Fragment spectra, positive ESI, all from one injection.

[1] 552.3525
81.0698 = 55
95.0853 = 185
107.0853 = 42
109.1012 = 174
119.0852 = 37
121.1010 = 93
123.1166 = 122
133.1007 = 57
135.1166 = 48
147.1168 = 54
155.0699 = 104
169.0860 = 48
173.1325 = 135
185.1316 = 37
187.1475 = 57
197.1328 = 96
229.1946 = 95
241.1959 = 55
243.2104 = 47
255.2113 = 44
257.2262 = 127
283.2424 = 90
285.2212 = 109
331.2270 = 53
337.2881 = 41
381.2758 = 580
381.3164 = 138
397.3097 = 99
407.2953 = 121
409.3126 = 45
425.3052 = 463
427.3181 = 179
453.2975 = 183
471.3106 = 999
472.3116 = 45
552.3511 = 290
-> Best ion formula, uncertain: C30H50NO8+. It comes off at 365 s.
Peaks:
552.3511 = C30H50NO8+ precursor
471.3106 = C29H43O5+ (CH7NO3 lost)
425.3052 = C28H41O3+
407.2953 = C28H39O2+
397.3097 = C27H41O2+
381.3164 = C27H41O+
337.2881 = C25H37+
331.2270 = C21H31O3+
285.2212 = C20H29O+
283.2424 = C21H31+
257.2262 = C19H29+
255.2113 = C19H27+
243.2104 = C18H27+
241.1959 = C18H25+
229.1946 = C17H25+
197.1328 = C15H17+
187.1475 = C14H19+
173.1325 = C13H17+
169.0860 = C9H13O3+
155.0699 = C8H11O3+
147.1168 = C11H15+
135.1166 = C10H15+
133.1007 = C10H13+
123.1166 = C9H15+
121.1010 = C9H13+
109.1012 = C8H13+
107.0853 = C8H11+
95.0853 = C7H11+
81.0698 = C6H9+

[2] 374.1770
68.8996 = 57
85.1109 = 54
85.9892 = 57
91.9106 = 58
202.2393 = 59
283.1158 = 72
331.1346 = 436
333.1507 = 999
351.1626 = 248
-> Likely metal adduct ion. It comes off at 381 s.

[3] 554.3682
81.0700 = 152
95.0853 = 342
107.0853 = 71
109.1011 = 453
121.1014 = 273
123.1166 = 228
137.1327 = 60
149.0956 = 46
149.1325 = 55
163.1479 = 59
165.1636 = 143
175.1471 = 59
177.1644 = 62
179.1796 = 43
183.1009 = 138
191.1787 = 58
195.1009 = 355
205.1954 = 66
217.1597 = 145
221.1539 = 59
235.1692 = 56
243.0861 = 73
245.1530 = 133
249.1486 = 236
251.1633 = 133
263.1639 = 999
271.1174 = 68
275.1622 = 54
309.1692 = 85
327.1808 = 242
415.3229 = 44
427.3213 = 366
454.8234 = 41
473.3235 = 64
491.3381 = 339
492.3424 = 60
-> Best ion formula, uncertain: C30H52NO8+. It comes off at 394 s.
Peaks:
491.3381 = C29H47O6+ (CH5NO2 lost)
427.3213 = C28H43O3+
327.1808 = C17H27O6+
309.1692 = C17H25O5+
271.1174 = C13H19O6+
263.1639 = C16H23O3+
251.1633 = C15H23O3+
249.1486 = C15H21O3+
245.1530 = C16H21O2+
243.0861 = C11H15O6+
235.1692 = C15H23O2+
221.1539 = C14H21O2+
205.1954 = C15H25+
195.1009 = C11H15O3+
191.1787 = C14H23+
183.1009 = C10H15O3+
179.1796 = C13H23+
177.1644 = C13H21+
165.1636 = C12H21+
163.1479 = C12H19+
149.1325 = C11H17+
149.0956 = C10H13O+
137.1327 = C10H17+
123.1166 = C9H15+
121.1014 = C9H13+
109.1011 = C8H13+
107.0853 = C8H11+
95.0853 = C7H11+
81.0700 = C6H9+

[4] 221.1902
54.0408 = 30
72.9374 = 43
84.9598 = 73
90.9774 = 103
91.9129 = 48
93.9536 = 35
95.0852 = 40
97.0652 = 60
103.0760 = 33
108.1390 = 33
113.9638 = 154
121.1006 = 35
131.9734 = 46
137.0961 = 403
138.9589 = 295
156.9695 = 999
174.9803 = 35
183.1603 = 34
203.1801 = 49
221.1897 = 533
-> Likely inorganic or metal-containing ion. It comes off at 402 s.

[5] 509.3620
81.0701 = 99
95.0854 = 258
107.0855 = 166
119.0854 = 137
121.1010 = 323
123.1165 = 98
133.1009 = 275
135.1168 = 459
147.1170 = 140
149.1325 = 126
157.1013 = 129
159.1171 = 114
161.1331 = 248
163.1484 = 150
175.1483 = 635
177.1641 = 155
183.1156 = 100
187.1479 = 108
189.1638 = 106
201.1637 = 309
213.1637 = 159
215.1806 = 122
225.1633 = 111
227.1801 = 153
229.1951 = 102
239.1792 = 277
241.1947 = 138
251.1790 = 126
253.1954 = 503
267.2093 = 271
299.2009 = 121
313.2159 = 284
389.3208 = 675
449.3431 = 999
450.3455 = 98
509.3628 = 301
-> The ion is C33H49O4+. It comes off at 448 s.
Peaks:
509.3628 = C33H49O4+ precursor
389.3208 = C29H41+
313.2159 = C21H29O2+
299.2009 = C20H27O2+
253.1954 = C19H25+
251.1790 = C19H23+
241.1947 = C18H25+
239.1792 = C18H23+
229.1951 = C17H25+
227.1801 = C17H23+
225.1633 = C17H21+
213.1637 = C16H21+
201.1637 = C15H21+
189.1638 = C14H21+
187.1479 = C14H19+
177.1641 = C13H21+
175.1483 = C13H19+
163.1484 = C12H19+
161.1331 = C12H17+
159.1171 = C12H15+
157.1013 = C12H13+
149.1325 = C11H17+
147.1170 = C11H15+
135.1168 = C10H15+
133.1009 = C10H13+
123.1165 = C9H15+
121.1010 = C9H13+
119.0854 = C9H11+
107.0855 = C8H11+
95.0854 = C7H11+
81.0701 = C6H9+

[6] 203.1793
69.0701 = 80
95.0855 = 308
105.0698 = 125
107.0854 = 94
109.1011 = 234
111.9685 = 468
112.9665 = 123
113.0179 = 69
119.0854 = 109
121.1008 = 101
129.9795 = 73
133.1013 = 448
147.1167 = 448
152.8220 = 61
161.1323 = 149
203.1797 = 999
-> The ion is C15H23+. It comes off at 512 s.
Peaks:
203.1797 = C15H23+ precursor
161.1323 = C12H17+ (C3H6 lost)
147.1167 = C11H15+ (C4H8 lost)
133.1013 = C10H13+ (C5H10 lost)
121.1008 = C9H13+ (C6H10 lost)
119.0854 = C9H11+ (C6H12 lost)
109.1011 = C8H13+ (C7H10 lost)
107.0854 = C8H11+ (C7H12 lost)
105.0698 = C8H9+ (C7H14 lost)
95.0855 = C7H11+
69.0701 = C5H9+

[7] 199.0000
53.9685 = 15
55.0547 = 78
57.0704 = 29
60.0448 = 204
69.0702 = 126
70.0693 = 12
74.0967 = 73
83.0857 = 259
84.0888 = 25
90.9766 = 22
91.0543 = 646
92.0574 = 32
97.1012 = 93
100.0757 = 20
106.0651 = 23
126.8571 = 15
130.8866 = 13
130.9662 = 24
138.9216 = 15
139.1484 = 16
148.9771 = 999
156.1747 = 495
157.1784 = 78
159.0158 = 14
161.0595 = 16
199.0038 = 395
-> No confident formula. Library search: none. It comes off at 709 s.

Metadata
Organism or sample type: Mus musculus
MS platform: Q Exactive
Sample: time: day -1; social defeat: SD; strain: C57BL/6N; setting: chronic disruption of rhythms; material: feces; latitude and longitude as deposited: 40.10 N, 107.25 W; method: C18 reverse phase, positive mode, Q Exactive; treatment: heat-killed Mycobacterium vaccae immunization (vs vehicle)
Project: ONR Primary - Stool
Repository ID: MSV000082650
